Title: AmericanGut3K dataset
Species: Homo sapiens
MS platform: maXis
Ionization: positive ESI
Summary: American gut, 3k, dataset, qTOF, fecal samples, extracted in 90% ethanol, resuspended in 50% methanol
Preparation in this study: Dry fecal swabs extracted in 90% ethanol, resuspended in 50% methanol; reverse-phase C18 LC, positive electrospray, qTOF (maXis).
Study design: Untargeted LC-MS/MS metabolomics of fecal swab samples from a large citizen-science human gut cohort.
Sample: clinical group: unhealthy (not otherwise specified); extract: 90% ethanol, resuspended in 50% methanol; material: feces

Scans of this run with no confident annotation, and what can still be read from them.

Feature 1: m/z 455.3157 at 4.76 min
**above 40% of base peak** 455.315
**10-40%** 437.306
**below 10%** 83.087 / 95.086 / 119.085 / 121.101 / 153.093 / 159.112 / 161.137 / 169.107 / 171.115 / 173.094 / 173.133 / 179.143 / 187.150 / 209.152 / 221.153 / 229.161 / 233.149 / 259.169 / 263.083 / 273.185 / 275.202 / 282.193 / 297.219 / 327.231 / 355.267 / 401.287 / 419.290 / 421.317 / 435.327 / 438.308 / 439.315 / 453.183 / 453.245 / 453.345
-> Composition C29H43O4+; not identified further.

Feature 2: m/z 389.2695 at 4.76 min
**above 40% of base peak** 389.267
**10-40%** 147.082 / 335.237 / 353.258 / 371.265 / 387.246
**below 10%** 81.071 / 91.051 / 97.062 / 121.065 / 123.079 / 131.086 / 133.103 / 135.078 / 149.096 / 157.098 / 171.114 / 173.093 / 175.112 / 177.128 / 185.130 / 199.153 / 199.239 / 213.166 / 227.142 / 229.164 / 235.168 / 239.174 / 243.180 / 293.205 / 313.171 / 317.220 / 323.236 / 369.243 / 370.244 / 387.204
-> Ion formula probably C24H37O4+.

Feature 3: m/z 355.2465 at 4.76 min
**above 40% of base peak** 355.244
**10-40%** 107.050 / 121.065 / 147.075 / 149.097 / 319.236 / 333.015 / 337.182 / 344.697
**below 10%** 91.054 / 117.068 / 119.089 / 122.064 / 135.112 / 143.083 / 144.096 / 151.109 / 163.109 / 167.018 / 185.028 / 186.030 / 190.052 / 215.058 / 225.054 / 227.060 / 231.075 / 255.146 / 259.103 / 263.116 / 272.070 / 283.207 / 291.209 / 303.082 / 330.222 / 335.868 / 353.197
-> Ion formula probably C18H36NaO5+. Another ion of the same compound would help confirm this.

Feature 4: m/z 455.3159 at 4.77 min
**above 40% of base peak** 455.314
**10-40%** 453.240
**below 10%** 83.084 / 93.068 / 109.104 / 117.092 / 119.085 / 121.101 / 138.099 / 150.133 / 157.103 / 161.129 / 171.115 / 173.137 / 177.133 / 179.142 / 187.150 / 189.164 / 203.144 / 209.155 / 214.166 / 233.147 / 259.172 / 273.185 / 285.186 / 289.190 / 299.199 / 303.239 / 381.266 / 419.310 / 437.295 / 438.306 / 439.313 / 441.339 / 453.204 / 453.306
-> Ion formula probably C29H43O4+.

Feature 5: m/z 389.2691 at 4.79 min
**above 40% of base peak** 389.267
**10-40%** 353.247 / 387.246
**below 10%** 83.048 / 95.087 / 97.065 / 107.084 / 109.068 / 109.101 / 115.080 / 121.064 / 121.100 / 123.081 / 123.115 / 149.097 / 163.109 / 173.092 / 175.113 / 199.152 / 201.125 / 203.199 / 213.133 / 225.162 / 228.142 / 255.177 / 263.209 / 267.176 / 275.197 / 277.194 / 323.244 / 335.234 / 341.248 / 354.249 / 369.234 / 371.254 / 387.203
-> Ion formula probably C24H37O4+.

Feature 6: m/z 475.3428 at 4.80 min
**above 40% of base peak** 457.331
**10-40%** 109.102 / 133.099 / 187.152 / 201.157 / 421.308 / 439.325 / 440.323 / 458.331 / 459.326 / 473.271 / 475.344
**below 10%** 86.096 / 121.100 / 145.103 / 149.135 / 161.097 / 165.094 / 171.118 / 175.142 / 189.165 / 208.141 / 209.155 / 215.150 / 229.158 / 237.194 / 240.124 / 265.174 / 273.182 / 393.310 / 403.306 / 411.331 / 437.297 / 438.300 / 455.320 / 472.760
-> Ion formula probably C29H47O5+. Estimated probability 0.86.
Annotated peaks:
- 475.344 C29H47O5+ precursor
- 457.331 C29H45O4+ (H2O lost)
- 421.308 C29H41O2+ (3 H2O lost)
- 229.158 C16H21O+
- 189.165 C14H21+
- 171.118 C13H15+
- 109.102 C8H13+

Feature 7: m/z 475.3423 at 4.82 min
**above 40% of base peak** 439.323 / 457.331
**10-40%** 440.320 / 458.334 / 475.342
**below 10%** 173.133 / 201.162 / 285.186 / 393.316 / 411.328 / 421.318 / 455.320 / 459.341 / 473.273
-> Ion formula probably C29H47O5+. Estimated probability 0.61.
Annotated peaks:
- 475.342 C29H47O5+ precursor
- 457.331 C29H45O4+ (H2O lost)
- 439.323 C29H43O3+ (2 H2O lost)
- 411.328 C28H43O2+ (CH2O2 + H2O lost)
- 393.316 C28H41O+ (CH6O4 lost)
- 285.186 C19H25O2+ (C10H22O3 lost)
- 173.133 C13H17+

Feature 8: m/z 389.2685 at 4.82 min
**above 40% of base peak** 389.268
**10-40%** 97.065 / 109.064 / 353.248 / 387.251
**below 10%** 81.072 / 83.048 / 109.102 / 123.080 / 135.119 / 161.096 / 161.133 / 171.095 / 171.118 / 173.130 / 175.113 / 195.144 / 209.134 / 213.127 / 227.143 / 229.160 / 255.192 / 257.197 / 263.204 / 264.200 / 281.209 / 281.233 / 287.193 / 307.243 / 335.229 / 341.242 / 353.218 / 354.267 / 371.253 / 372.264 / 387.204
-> Composition C24H37O4+; not identified further. Likely class: Steroids and steroid derivatives. Estimated probability 0.96.
Candidates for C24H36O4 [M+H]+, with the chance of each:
- CC(CCC(=O)O)C1CCC2C3CCC4=CC(=O)CCC4(C)C3(O)CCC12C, p=14%
- 6beta-Hydroxy-3-oxochol-4-en-24-oic Acid, CC(CCC(=O)O)C1CCC2C3CC(O)C4=CC(=O)CCC4(C)C3CCC12C, p=7%
- 12beta-Hydroxy-3-oxochol-4-en-24-oic Acid, CC(CCC(=O)O)C1CCC2C3CCC4=CC(=O)CCC4(C)C3CC(O)C12C, p=6%
- CCCCOC(=O)OC1CCC2C3CCC4=CC(=O)CCC4(C)C3CCC12C, p=6%
- CC12CCC(=O)C=C1CCC1C2CCC2(C)C(C(CO)CCC(=O)O)CCC12, p=5%
- other, p=62%
Annotated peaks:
- 389.268 C24H37O4+ precursor
- 372.264 C24H36O3+•
- 353.248 C24H33O2+ (2 H2O lost)
- 307.243 C23H31+ (CH6O4 lost)
- 229.160 C16H21O+ (C8H16O3 lost)
- 227.143 C16H19O+ (C8H18O3 lost)
- 213.127 C15H17O+ (C9H20O3 lost)
- 209.134 C16H17+ (C8H20O4 lost)
- 175.113 C12H15O+
- 171.118 C13H15+
- 161.133 C12H17+
- 161.096 C11H13O+
- 123.080 C8H11O+
- 109.102 C8H13+
- 109.064 C7H9O+
- 97.065 C6H9O+
- 83.048 C5H7O+

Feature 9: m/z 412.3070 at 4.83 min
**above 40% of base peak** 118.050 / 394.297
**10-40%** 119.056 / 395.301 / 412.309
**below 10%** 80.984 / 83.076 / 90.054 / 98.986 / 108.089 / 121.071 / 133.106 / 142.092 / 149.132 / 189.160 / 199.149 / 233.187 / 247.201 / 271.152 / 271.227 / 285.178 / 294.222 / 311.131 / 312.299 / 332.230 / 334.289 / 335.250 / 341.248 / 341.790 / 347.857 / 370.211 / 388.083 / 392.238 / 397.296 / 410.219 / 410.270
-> Ion formula probably C23H42NO5+. Estimated probability 0.61.
Annotated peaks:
- 412.309 C23H42NO5+ precursor
- 394.297 C23H40NO4+ (H2O lost)
- 341.248 C23H33O2+ (H9NO3 lost)
- 294.222 C21H28N+ (C2H14O5 lost)
- 271.227 C16H31O3+ (C7H11NO2 lost)
- 271.152 C14H23O5+ (C9H19N lost)
- 199.149 C15H19+
- 149.132 C11H17+
- 118.050 C4H8NO3+
- 90.054 C3H8NO2+

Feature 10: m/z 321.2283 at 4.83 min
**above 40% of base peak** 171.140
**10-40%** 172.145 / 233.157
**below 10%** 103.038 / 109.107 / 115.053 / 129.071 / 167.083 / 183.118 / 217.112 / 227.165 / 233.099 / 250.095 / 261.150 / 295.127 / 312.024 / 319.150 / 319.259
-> Composition C16H33O6+; not identified further. A better scan would help confirm this. Much of the strong signal is not assigned to this ion.

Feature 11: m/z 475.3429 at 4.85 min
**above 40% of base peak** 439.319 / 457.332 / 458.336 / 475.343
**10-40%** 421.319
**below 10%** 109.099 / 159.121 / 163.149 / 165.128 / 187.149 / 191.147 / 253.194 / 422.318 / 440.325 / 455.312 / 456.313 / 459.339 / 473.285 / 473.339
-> Ion formula probably C29H47O5+. Estimated probability 0.89.
Annotated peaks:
- 475.343 C29H47O5+ precursor
- 457.332 C29H45O4+ (H2O lost)
- 439.319 C29H43O3+ (2 H2O lost)
- 253.194 C19H25+
- 187.149 C14H19+
- 165.128 C11H17O+
- 163.149 C12H19+

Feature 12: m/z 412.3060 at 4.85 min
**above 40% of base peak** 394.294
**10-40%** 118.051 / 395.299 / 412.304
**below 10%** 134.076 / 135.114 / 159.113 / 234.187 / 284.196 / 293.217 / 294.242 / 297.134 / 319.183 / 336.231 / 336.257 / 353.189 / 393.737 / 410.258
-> Ion formula probably C23H42NO5+. A better scan would help confirm this. Estimated probability 0.82.
Annotated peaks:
- 412.304 C23H42NO5+ precursor
- 394.294 C23H40NO4+ (H2O lost)
- 294.242 C18H32NO2+ (C5H10O3 lost)

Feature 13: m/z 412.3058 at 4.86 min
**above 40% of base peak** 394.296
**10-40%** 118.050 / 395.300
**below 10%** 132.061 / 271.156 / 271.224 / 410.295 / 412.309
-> Ion formula probably C23H42NO5+. A better scan would help confirm this. Estimated probability 0.82.
Annotated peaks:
- 412.309 C23H42NO5+ precursor
- 394.296 C23H40NO4+ (H2O lost)
- 118.050 C4H8NO3+

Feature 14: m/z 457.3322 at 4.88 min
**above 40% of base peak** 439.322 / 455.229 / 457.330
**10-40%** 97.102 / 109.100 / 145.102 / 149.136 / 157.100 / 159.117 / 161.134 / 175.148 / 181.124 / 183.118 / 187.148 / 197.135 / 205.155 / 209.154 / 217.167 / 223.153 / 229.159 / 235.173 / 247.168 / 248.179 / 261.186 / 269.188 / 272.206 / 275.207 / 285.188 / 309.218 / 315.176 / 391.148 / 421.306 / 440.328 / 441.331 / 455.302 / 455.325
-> Ion formula probably C29H45O4+.

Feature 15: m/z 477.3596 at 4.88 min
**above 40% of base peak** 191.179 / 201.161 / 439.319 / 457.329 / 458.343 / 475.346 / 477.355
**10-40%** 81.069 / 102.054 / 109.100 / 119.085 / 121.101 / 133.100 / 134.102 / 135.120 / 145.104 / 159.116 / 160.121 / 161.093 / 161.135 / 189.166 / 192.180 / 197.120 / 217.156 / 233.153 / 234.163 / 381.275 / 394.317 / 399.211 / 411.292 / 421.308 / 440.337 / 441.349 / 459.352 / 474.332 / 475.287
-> Ion formula probably C29H49O5+. A better scan would help confirm this.
